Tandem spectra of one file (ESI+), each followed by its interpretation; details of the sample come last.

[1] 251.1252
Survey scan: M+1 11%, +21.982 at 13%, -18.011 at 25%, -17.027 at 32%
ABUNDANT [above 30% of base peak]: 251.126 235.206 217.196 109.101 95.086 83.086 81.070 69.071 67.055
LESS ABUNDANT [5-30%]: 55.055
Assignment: Ion formula C12H20NaO4+; adduct and structure open. Likely class: Fatty Acyls. Elutes at 8.4 min. Collision energy 40.
Peaks:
m/z 251.126 C12H20NaO4+ (precursor)
m/z 109.101 C8H13+
m/z 95.086 C7H11+
m/z 83.086 C6H11+
m/z 81.070 C6H9+
m/z 69.071 C5H9+
m/z 67.055 C5H7+
m/z 55.055 C4H7+

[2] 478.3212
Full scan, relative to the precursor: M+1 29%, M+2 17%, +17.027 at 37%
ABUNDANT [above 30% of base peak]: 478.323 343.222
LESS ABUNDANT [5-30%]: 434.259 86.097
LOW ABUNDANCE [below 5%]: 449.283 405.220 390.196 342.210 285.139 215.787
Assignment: Ion formula probably C33H40N3+. This scan alone may not settle the call. Elutes at 8.3 min. Collision energy 40.

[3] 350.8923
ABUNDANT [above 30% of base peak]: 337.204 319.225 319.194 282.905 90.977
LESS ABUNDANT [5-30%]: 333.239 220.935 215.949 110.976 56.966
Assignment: Reads as inorganic or metal-containing ion. The spectrum may be mixed. Elutes at 8.3 min. Collision energy 40.

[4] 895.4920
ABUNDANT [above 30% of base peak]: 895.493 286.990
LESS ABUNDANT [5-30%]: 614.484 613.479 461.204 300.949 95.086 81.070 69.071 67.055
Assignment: By mass alone: 95.086 C7H11+, 81.070 C6H9+, 67.055 C5H7+. No formula scored well. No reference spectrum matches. The spectrum may be mixed. Elutes at 8.2 min. Collision energy 40.

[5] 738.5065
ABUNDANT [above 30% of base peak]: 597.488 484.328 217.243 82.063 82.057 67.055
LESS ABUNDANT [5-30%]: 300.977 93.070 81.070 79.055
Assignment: Ion formula C41H73NO8P+; adduct and structure open. The spectrum may be mixed. Elutes at 8.3 min. Collision energy 40.

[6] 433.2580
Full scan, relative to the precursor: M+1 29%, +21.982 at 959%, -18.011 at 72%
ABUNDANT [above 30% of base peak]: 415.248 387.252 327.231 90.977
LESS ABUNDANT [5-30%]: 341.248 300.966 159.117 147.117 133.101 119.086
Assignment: Likely formula C25H36O6 ([M+H]+, ion C25H37O6+). Elutes at 8.2 min. Collision energy 40.
Peaks:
m/z 415.248 C25H35O5+ loss of H2O
m/z 341.248 C23H33O2+ loss of C2H4O4
m/z 159.117 C12H15+
m/z 147.117 C11H15+
m/z 133.101 C10H13+
m/z 119.086 C9H11+

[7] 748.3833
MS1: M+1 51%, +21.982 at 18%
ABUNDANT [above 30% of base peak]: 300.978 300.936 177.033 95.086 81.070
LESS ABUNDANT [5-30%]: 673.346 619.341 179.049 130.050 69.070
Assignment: Precursor loses C5H7NO3 to 619.341. By mass alone: 95.086 C7H11+, 81.070 C6H9+, 69.070 C5H9+. No formula scored well. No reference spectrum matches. Elutes at 8.2 min. Collision energy 40.

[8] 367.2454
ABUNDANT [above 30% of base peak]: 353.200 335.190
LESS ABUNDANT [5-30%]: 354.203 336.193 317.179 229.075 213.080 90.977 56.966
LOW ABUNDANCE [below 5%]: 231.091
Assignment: Ion formula probably C19H36NaO5+. Another ion of the same compound would help confirm this. Much of the strong signal is not assigned to this ion. The spectrum may be mixed. Elutes at 8.4 min. Collision energy 40.

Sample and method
Source: Triticum aestivum
MS platform: Thermo Q Exactive HF-X Orbitrap
Run details: method: positive polarity, C18; material: grain; strain: Zhoumai 22; extract: 80% methanol; sample source: wheat grains; chromatography: Reversed phase; Thermo Hypersil GOLD C18 (100 x 2.1mm, 1.9um)
Study: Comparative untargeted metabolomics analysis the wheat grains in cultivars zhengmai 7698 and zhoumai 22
